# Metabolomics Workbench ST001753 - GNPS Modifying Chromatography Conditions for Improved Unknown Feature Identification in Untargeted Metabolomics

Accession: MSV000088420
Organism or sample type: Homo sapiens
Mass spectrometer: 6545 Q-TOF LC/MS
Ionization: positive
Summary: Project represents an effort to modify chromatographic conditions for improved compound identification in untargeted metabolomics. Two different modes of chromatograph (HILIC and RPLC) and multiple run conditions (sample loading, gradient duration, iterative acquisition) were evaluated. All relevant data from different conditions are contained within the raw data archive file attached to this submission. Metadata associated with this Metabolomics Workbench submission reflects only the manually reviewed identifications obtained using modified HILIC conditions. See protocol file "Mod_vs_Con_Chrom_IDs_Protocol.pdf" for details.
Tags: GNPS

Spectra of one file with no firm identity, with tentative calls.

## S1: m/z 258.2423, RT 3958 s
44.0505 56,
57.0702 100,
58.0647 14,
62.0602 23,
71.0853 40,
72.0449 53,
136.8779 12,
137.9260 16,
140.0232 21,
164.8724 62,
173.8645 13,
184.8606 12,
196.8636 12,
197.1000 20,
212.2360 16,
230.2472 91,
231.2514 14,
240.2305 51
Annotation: Precursor loses H2O to 240.2305, CO to 230.2472, CH2O2 to 212.2360. The ion is C15H32NO2+. This scan alone may not settle the call. Estimated probability 0.94.

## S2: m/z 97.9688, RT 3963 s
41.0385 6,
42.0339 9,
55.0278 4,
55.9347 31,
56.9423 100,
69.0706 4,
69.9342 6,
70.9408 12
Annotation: Likely inorganic or metal-containing ion. Estimated probability 0.80.

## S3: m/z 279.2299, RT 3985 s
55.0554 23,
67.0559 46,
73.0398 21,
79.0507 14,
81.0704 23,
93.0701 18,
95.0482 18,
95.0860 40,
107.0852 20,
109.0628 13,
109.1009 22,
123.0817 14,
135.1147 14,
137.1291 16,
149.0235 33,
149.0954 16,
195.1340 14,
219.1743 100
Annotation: Small ions: 109.1009 C8H13+, 107.0852 C8H11+, 73.0398 C2H5N2O+.

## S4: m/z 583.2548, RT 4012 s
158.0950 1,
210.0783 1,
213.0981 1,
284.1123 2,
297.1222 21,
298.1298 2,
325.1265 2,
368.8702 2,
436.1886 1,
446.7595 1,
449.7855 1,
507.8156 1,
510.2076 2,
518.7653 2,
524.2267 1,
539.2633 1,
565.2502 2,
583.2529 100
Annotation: Likely formula C33H34N4O6 ([M+H]+, ion C33H35N4O6+). Estimated probability 0.78.

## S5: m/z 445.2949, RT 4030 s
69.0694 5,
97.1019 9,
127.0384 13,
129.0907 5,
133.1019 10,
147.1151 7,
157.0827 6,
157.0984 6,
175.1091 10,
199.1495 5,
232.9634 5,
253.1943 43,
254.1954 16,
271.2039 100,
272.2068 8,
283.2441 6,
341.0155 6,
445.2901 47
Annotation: Likely formula C27H40O5 ([M+H]+, ion C27H41O5+). This scan alone may not settle the call. Estimated probability 0.91.

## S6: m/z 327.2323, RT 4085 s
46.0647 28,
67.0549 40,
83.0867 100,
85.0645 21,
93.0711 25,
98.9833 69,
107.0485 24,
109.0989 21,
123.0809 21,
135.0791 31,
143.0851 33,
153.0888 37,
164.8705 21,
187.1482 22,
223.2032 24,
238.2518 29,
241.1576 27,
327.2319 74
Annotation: Assigned ions: 241.1576 C17H21O+, 187.1482 C14H19+, 143.0851 C11H11+, 107.0485 C7H7O+, 85.0645 C5H9O+, 67.0549 C5H7+. Best ion formula, uncertain: C22H31O2+.

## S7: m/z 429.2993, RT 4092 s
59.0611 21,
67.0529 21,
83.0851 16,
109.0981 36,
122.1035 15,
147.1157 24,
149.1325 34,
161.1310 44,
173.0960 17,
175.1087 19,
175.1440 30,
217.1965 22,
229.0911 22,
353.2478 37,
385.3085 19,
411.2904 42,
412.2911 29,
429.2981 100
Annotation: Precursor loses CO2 to 385.3085. Fragment formulas: 411.2904 C27H39O3+, 353.2478 C24H33O2+. Best ion formula, uncertain: C27H41O4+.

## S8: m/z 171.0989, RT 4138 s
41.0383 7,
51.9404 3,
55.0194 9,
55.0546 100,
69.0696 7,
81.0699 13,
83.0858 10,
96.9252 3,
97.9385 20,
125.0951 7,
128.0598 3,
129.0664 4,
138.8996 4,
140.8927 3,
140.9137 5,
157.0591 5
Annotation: Unassigned.

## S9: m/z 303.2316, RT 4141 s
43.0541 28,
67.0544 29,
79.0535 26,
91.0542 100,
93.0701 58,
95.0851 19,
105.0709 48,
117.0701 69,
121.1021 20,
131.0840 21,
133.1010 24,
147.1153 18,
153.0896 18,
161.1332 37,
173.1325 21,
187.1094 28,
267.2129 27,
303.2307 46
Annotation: The ion is C20H31O2+.

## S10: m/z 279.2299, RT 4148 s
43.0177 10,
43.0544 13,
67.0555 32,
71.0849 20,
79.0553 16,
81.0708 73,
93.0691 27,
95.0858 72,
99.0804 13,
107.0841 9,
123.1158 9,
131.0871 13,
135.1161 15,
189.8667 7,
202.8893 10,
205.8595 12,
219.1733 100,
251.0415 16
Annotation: Small ions: 135.1161 C10H15+, 99.0804 C6H11O+, 93.0691 C7H9+, 71.0849 C5H11+, 43.0544 C3H7+.

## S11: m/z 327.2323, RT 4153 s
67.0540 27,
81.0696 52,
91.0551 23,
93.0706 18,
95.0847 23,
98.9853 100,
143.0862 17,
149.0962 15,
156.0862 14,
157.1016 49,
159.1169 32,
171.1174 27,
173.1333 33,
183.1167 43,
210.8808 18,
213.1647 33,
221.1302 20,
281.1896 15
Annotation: Precursor loses C2H6O to 281.1896. The ion is C22H31O2+.

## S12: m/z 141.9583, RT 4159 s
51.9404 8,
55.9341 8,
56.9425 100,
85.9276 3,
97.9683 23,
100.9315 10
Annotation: Likely inorganic or metal-containing ion. Estimated probability 0.80.

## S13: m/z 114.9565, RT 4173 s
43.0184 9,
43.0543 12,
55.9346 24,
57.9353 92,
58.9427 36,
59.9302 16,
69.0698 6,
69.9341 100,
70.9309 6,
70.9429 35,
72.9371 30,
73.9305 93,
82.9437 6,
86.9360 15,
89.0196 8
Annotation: Likely inorganic or metal-containing ion. Estimated probability 0.80.

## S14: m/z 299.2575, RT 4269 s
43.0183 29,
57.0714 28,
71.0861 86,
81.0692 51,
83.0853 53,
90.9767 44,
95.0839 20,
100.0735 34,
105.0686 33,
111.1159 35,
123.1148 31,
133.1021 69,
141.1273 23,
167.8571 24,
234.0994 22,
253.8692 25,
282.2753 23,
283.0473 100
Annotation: Fragments: 83.0853 C6H11+, 81.0692 C6H9+, 71.0861 C5H11+. Best ion formula, uncertain: C18H35O3+. Much of the strong signal is not assigned to this ion.

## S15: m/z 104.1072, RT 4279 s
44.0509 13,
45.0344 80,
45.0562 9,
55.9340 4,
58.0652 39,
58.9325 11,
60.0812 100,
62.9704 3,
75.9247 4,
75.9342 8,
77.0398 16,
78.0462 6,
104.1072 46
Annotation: Precursor loses C2H6O to 58.0652, C3H9N to 45.0344. Best ion formula, uncertain: C5H14NO+. The call may need more than this one scan. Estimated probability 0.60.

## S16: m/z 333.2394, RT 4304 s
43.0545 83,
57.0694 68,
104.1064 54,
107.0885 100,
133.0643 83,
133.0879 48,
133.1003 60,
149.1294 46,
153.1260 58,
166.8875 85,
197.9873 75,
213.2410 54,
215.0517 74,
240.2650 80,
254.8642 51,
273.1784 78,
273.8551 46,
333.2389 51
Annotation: Small ions: 133.1003 C10H13+, 104.1064 C5H14NO+, 57.0694 C4H9+, 43.0545 C3H7+.

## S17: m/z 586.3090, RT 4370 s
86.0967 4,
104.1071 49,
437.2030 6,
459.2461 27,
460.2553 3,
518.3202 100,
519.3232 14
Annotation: Small ions: 104.1071 C5H14NO+. Ranked ion formulas (unconfirmed): C35H44N3O3S+ 0.08.

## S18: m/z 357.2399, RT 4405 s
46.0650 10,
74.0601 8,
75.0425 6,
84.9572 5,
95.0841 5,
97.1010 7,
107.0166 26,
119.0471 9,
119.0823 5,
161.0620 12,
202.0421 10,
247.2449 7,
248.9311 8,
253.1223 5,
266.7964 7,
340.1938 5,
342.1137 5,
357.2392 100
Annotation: Small ions: 97.1010 C7H13+, 74.0601 C3H8NO+, 46.0650 C2H8N+.

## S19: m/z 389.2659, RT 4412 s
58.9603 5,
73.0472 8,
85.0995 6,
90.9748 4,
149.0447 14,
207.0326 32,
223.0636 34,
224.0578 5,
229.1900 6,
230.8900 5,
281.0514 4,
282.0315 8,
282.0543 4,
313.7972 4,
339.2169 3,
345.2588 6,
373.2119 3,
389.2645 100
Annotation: The ion is C22H38NaO4+. Another ion of the same compound would help confirm this.

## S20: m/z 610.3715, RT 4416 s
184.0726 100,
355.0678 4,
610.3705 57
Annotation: Likely formula C29H56NO10P ([M+H]+, ion C29H57NO10P+). Estimated probability 0.90.

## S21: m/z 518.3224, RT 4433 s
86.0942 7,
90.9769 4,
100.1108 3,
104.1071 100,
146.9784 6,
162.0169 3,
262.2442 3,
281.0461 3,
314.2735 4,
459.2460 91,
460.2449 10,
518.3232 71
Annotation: Small ions: 104.1071 C5H14NO+. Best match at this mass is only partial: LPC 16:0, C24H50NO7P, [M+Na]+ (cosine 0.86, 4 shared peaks).

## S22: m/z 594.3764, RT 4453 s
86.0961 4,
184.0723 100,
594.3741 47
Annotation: Tentatively the lipid PC 21:1;O (C29H56NO9P, [M+H]+). Estimated probability 0.54.

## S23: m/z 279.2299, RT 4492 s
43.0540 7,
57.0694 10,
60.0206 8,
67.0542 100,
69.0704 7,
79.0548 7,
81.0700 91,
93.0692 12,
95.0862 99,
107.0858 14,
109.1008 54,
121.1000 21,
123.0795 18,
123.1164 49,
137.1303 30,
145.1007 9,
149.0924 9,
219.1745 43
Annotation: Tentatively the lipid FA 18:3 (C18H30O2, [M+H]+). Estimated probability 0.50.

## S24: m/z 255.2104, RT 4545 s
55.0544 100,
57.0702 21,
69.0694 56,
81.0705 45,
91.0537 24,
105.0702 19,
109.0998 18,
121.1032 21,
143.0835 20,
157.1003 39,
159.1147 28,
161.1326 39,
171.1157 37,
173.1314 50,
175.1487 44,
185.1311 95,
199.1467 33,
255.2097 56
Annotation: Precursor loses C4H8 to 199.1467. Fragment formulas: 185.1311 C14H17+, 173.1314 C13H17+, 69.0694 C5H9+, 55.0544 C4H7+. Best ion formula, uncertain: C19H27+. Estimated probability 0.54.

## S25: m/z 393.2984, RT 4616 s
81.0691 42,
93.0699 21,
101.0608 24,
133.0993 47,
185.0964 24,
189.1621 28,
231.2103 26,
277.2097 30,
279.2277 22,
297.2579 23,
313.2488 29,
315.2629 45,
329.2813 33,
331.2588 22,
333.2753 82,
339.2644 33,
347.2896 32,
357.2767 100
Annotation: Precursor loses 2 H2O to 357.2767, C2H4O2 to 333.2753, CH2O2 + H2O to 329.2813. Small ions: 93.0699 C7H9+, 81.0691 C6H9+.
